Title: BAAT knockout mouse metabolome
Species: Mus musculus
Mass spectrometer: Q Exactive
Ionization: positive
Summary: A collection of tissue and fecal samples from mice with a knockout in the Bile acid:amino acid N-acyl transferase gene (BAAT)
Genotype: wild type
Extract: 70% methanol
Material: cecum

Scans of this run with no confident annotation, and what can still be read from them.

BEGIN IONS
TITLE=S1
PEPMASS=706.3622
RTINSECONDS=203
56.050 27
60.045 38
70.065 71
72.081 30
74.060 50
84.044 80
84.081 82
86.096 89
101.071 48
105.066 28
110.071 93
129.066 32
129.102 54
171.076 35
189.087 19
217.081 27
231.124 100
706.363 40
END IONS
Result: Small ions: 171.076 C7H11N2O3+, 129.102 C6H13N2O+, 129.066 C5H9N2O2+, 110.071 C5H8N3+, 105.066 C3H9N2O2+, 101.071 C4H9N2O+, 86.096 C5H12N+, 84.081 C5H10N+, 84.044 C4H6NO+, 74.060 C3H8NO+, 72.081 C4H10N+, 70.065 C4H8N+, 60.045 C2H6NO+, 56.050 C3H6N+. Formula: undetermined. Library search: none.

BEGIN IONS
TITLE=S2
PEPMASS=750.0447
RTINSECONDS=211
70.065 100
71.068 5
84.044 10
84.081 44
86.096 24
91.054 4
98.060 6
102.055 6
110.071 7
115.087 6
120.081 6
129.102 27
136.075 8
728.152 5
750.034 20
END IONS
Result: Small ions: 136.075 C8H10NO+, 129.102 C6H13N2O+, 120.081 C8H10N+, 115.087 C5H11N2O+, 110.071 C5H8N3+, 102.055 C4H8NO2+, 98.060 C5H8NO+, 86.096 C5H12N+, 84.081 C5H10N+, 84.044 C4H6NO+, 70.065 C4H8N+. Formula: undetermined. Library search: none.

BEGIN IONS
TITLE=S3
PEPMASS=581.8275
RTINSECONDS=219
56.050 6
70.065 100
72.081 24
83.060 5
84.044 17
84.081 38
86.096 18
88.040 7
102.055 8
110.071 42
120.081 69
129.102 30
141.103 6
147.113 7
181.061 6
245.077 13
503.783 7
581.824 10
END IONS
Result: Small ions: 147.113 C6H15N2O2+, 129.102 C6H13N2O+, 120.081 C8H10N+, 110.071 C5H8N3+, 102.055 C4H8NO2+, 88.040 C3H6NO2+, 86.096 C5H12N+, 84.081 C5H10N+, 84.044 C4H6NO+, 83.060 C4H7N2+, 72.081 C4H10N+, 70.065 C4H8N+, 56.050 C3H6N+. Formula: undetermined. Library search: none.

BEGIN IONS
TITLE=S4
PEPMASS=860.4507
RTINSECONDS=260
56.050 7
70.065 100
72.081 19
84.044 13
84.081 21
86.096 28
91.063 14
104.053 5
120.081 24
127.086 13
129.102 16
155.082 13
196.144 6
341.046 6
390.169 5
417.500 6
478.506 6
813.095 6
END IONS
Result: Small ions: 155.082 C7H11N2O2+, 129.102 C6H13N2O+, 127.086 C6H11N2O+, 120.081 C8H10N+, 86.096 C5H12N+, 84.081 C5H10N+, 84.044 C4H6NO+, 72.081 C4H10N+, 70.065 C4H8N+, 56.050 C3H6N+. Formula: undetermined. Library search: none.

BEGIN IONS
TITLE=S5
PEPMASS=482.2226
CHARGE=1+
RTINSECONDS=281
85.029 12 C4H5O2+
87.044 100 C4H7O2+
103.039 39 C4H7O3+
171.065 7 C8H11O4+
189.076 22 C8H13O5+
275.114 5
END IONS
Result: Tentative composition C20H36NO12+.
Structure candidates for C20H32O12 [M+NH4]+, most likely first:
0.09 CC(=O)CC(=O)OCC(OC(=O)CC(C)O)C(COC(=O)CC(C)O)OC(=O)CC(C)O
0.07 CC(CC(=O)O)OC(=O)CC(C)OC(=O)CC(C)OC(=O)CC(C)OC(=O)CC(O)CO (in silico)
0.84 not listed

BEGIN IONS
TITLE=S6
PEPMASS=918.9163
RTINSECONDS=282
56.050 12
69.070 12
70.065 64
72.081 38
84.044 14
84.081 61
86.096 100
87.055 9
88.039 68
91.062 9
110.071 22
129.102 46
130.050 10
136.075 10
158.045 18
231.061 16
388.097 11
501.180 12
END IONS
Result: Small ions: 158.045 C6H8NO4+, 136.075 C8H10NO+, 130.050 C5H8NO3+, 129.102 C6H13N2O+, 110.071 C5H8N3+, 88.039 C3H6NO2+, 87.055 C3H7N2O+, 86.096 C5H12N+, 84.081 C5H10N+, 84.044 C4H6NO+, 72.081 C4H10N+, 70.065 C4H8N+, 69.070 C5H9+, 56.050 C3H6N+. Formula: undetermined. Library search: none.

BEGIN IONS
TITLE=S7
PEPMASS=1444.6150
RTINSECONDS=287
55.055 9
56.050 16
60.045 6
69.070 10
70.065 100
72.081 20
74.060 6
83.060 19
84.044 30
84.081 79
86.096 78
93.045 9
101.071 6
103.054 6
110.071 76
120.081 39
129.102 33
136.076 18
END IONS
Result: Small ions: 129.102 C6H13N2O+, 120.081 C8H10N+, 110.071 C5H8N3+, 103.054 C8H7+, 101.071 C4H9N2O+, 93.045 C5H5N2+, 86.096 C5H12N+, 84.081 C5H10N+, 84.044 C4H6NO+, 83.060 C4H7N2+, 74.060 C3H8NO+, 72.081 C4H10N+, 70.065 C4H8N+, 69.070 C5H9+, 60.045 C2H6NO+, 56.050 C3H6N+, 55.055 C4H7+. Formula: undetermined. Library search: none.

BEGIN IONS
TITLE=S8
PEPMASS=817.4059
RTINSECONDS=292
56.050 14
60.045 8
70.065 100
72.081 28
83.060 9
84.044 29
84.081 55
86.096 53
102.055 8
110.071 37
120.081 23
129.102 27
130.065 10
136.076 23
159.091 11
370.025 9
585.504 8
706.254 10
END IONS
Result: Small ions: 159.091 C10H11N2+, 136.076 C8H10NO+, 130.065 C9H8N+, 129.102 C6H13N2O+, 120.081 C8H10N+, 110.071 C5H8N3+, 102.055 C4H8NO2+, 86.096 C5H12N+, 84.081 C5H10N+, 84.044 C4H6NO+, 83.060 C4H7N2+, 72.081 C4H10N+, 70.065 C4H8N+, 60.045 C2H6NO+, 56.050 C3H6N+. Formula: undetermined. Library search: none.

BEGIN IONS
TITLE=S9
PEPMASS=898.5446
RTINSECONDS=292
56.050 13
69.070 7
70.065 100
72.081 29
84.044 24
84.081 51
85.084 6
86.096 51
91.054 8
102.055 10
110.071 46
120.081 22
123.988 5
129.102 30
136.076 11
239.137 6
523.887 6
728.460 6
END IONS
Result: Small ions: 136.076 C8H10NO+, 129.102 C6H13N2O+, 120.081 C8H10N+, 110.071 C5H8N3+, 102.055 C4H8NO2+, 91.054 C7H7+, 86.096 C5H12N+, 84.081 C5H10N+, 84.044 C4H6NO+, 72.081 C4H10N+, 70.065 C4H8N+, 69.070 C5H9+, 56.050 C3H6N+. Formula: undetermined. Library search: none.

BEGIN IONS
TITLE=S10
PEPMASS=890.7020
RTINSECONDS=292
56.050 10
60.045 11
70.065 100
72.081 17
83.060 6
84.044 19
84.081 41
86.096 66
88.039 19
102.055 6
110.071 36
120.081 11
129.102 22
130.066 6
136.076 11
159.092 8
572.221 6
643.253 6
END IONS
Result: Small ions: 159.092 C10H11N2+, 136.076 C8H10NO+, 130.066 C9H8N+, 129.102 C6H13N2O+, 120.081 C8H10N+, 110.071 C5H8N3+, 102.055 C4H8NO2+, 88.039 C3H6NO2+, 86.096 C5H12N+, 84.081 C5H10N+, 84.044 C4H6NO+, 83.060 C4H7N2+, 72.081 C4H10N+, 70.065 C4H8N+, 60.045 C2H6NO+, 56.050 C3H6N+. Formula: undetermined. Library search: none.

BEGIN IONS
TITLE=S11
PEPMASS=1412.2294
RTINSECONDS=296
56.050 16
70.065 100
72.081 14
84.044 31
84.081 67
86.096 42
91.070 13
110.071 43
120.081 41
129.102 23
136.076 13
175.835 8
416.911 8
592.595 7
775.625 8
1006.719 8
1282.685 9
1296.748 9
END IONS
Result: Small ions: 136.076 C8H10NO+, 129.102 C6H13N2O+, 120.081 C8H10N+, 110.071 C5H8N3+, 86.096 C5H12N+, 84.081 C5H10N+, 84.044 C4H6NO+, 72.081 C4H10N+, 70.065 C4H8N+, 56.050 C3H6N+. Formula: undetermined. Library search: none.

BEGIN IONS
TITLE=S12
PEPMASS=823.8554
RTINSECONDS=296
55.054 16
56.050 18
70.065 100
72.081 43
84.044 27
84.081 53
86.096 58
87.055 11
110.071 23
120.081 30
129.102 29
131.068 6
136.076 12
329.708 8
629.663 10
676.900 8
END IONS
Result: Small ions: 129.102 C6H13N2O+, 120.081 C8H10N+, 110.071 C5H8N3+, 87.055 C3H7N2O+, 86.096 C5H12N+, 84.081 C5H10N+, 84.044 C4H6NO+, 72.081 C4H10N+, 70.065 C4H8N+, 56.050 C3H6N+, 55.054 C4H7+. Formula: undetermined. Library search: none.

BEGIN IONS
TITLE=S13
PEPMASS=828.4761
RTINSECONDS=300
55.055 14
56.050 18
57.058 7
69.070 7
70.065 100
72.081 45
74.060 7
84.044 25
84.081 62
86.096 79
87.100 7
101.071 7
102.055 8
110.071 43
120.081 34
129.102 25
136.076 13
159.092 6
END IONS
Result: Small ions: 136.076 C8H10NO+, 129.102 C6H13N2O+, 120.081 C8H10N+, 110.071 C5H8N3+, 102.055 C4H8NO2+, 101.071 C4H9N2O+, 86.096 C5H12N+, 84.081 C5H10N+, 84.044 C4H6NO+, 74.060 C3H8NO+, 72.081 C4H10N+, 70.065 C4H8N+, 69.070 C5H9+, 56.050 C3H6N+, 55.055 C4H7+. Formula: undetermined. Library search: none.

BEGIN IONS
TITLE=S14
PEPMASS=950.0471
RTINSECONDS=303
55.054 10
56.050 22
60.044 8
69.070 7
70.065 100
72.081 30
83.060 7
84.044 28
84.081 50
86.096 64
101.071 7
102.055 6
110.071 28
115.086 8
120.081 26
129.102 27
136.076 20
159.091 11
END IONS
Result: Small ions: 159.091 C10H11N2+, 136.076 C8H10NO+, 129.102 C6H13N2O+, 120.081 C8H10N+, 115.086 C5H11N2O+, 110.071 C5H8N3+, 102.055 C4H8NO2+, 101.071 C4H9N2O+, 86.096 C5H12N+, 84.081 C5H10N+, 84.044 C4H6NO+, 83.060 C4H7N2+, 72.081 C4H10N+, 70.065 C4H8N+, 69.070 C5H9+, 60.044 C2H6NO+, 56.050 C3H6N+, 55.054 C4H7+. Formula: undetermined. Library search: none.

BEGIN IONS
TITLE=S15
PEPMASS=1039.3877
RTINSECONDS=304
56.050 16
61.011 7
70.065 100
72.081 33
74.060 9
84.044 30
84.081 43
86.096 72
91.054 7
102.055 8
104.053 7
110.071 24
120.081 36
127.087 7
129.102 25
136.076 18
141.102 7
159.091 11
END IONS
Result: Small ions: 159.091 C10H11N2+, 141.102 C7H13N2O+, 136.076 C8H10NO+, 129.102 C6H13N2O+, 120.081 C8H10N+, 110.071 C5H8N3+, 102.055 C4H8NO2+, 91.054 C7H7+, 86.096 C5H12N+, 84.081 C5H10N+, 84.044 C4H6NO+, 74.060 C3H8NO+, 72.081 C4H10N+, 70.065 C4H8N+, 56.050 C3H6N+. Formula: undetermined. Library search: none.

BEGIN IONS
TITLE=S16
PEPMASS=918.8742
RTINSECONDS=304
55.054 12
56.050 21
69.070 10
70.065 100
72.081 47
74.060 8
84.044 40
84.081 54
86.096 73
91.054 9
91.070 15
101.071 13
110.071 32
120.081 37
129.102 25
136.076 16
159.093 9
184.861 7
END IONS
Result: Small ions: 136.076 C8H10NO+, 129.102 C6H13N2O+, 120.081 C8H10N+, 110.071 C5H8N3+, 101.071 C4H9N2O+, 91.054 C7H7+, 86.096 C5H12N+, 84.081 C5H10N+, 84.044 C4H6NO+, 74.060 C3H8NO+, 72.081 C4H10N+, 70.065 C4H8N+, 69.070 C5H9+, 56.050 C3H6N+, 55.054 C4H7+. Formula: undetermined. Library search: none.

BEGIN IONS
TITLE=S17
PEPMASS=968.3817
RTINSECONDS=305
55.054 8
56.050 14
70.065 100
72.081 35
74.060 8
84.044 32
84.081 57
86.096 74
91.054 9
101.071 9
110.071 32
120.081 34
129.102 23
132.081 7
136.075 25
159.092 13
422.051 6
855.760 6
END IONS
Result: Small ions: 159.092 C10H11N2+, 136.075 C8H10NO+, 132.081 C9H10N+, 129.102 C6H13N2O+, 120.081 C8H10N+, 110.071 C5H8N3+, 101.071 C4H9N2O+, 91.054 C7H7+, 86.096 C5H12N+, 84.081 C5H10N+, 84.044 C4H6NO+, 74.060 C3H8NO+, 72.081 C4H10N+, 70.065 C4H8N+, 56.050 C3H6N+, 55.054 C4H7+. Formula: undetermined. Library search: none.

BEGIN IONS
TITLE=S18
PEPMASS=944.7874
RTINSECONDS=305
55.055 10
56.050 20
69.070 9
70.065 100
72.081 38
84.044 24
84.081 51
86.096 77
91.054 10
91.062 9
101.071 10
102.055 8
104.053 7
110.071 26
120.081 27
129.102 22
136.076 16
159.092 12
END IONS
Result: Small ions: 159.092 C10H11N2+, 136.076 C8H10NO+, 129.102 C6H13N2O+, 120.081 C8H10N+, 110.071 C5H8N3+, 102.055 C4H8NO2+, 101.071 C4H9N2O+, 91.054 C7H7+, 86.096 C5H12N+, 84.081 C5H10N+, 84.044 C4H6NO+, 72.081 C4H10N+, 70.065 C4H8N+, 69.070 C5H9+, 56.050 C3H6N+, 55.055 C4H7+. Formula: undetermined. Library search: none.

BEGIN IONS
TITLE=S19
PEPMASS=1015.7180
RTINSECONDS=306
55.054 12 C4H7+
56.050 18 C3H6N+
60.045 7 C2H6NO+
70.065 100 C4H8N+
71.068 9
72.081 26 C4H10N+
84.044 35 C4H6NO+
84.081 50 C5H10N+
86.096 64 C5H12N+
91.054 7 C7H7+
102.055 6 C4H8NO2+
110.071 24
120.081 36 C8H10N+
129.102 26 C6H13N2O+
136.076 20 C8H10NO+
159.091 7 C10H11N2+
411.863 6
471.764 7
END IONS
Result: Tentative composition C58H99N2O12+. Another ion of the same compound would help confirm this.

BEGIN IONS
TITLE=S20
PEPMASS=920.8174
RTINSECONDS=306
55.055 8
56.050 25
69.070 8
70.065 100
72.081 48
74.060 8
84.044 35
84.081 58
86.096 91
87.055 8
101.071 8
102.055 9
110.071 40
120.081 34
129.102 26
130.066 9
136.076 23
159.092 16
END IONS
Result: Small ions: 159.092 C10H11N2+, 136.076 C8H10NO+, 130.066 C9H8N+, 129.102 C6H13N2O+, 120.081 C8H10N+, 110.071 C5H8N3+, 102.055 C4H8NO2+, 101.071 C4H9N2O+, 87.055 C3H7N2O+, 86.096 C5H12N+, 84.081 C5H10N+, 84.044 C4H6NO+, 74.060 C3H8NO+, 72.081 C4H10N+, 70.065 C4H8N+, 69.070 C5H9+, 56.050 C3H6N+, 55.055 C4H7+. Formula: undetermined. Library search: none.

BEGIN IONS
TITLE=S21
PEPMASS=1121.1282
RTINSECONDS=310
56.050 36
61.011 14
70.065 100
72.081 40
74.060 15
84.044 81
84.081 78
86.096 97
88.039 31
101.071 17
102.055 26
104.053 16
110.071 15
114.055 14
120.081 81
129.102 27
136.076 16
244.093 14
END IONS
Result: Small ions: 136.076 C8H10NO+, 129.102 C6H13N2O+, 120.081 C8H10N+, 114.055 C5H8NO2+, 110.071 C5H8N3+, 102.055 C4H8NO2+, 101.071 C4H9N2O+, 88.039 C3H6NO2+, 86.096 C5H12N+, 84.081 C5H10N+, 84.044 C4H6NO+, 74.060 C3H8NO+, 72.081 C4H10N+, 70.065 C4H8N+, 56.050 C3H6N+. Formula: undetermined. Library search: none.

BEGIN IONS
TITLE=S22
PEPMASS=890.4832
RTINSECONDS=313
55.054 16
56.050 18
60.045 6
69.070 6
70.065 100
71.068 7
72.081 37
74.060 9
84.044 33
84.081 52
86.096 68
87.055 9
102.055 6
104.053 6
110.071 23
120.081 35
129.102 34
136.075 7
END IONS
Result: Tentative composition C46H65N8O10+. What was isolated is the M+1 isotope of that ion.

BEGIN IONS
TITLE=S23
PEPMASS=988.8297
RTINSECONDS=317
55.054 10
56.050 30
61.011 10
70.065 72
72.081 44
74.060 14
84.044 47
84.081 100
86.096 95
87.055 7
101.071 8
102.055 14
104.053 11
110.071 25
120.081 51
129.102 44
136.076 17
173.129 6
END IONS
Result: Small ions: 173.129 C8H17N2O2+, 136.076 C8H10NO+, 129.102 C6H13N2O+, 120.081 C8H10N+, 110.071 C5H8N3+, 102.055 C4H8NO2+, 101.071 C4H9N2O+, 87.055 C3H7N2O+, 86.096 C5H12N+, 84.081 C5H10N+, 84.044 C4H6NO+, 74.060 C3H8NO+, 72.081 C4H10N+, 70.065 C4H8N+, 56.050 C3H6N+, 55.054 C4H7+. Formula: undetermined. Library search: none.

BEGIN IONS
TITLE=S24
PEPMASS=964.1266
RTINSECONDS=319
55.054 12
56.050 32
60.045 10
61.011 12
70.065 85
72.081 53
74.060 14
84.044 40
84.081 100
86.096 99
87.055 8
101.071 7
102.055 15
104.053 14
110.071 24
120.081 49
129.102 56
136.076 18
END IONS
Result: Small ions: 136.076 C8H10NO+, 129.102 C6H13N2O+, 120.081 C8H10N+, 110.071 C5H8N3+, 102.055 C4H8NO2+, 101.071 C4H9N2O+, 87.055 C3H7N2O+, 86.096 C5H12N+, 84.081 C5H10N+, 84.044 C4H6NO+, 74.060 C3H8NO+, 72.081 C4H10N+, 70.065 C4H8N+, 60.045 C2H6NO+, 56.050 C3H6N+, 55.054 C4H7+. Formula: undetermined. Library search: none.

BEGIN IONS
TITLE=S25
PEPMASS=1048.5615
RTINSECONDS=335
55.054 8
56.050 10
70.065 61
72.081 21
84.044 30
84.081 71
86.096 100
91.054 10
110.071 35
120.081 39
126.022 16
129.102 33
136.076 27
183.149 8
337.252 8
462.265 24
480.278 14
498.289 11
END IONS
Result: Small ions: 136.076 C8H10NO+, 129.102 C6H13N2O+, 120.081 C8H10N+, 110.071 C5H8N3+, 91.054 C7H7+, 86.096 C5H12N+, 84.081 C5H10N+, 84.044 C4H6NO+, 72.081 C4H10N+, 70.065 C4H8N+, 56.050 C3H6N+, 55.054 C4H7+. Formula: undetermined. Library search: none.
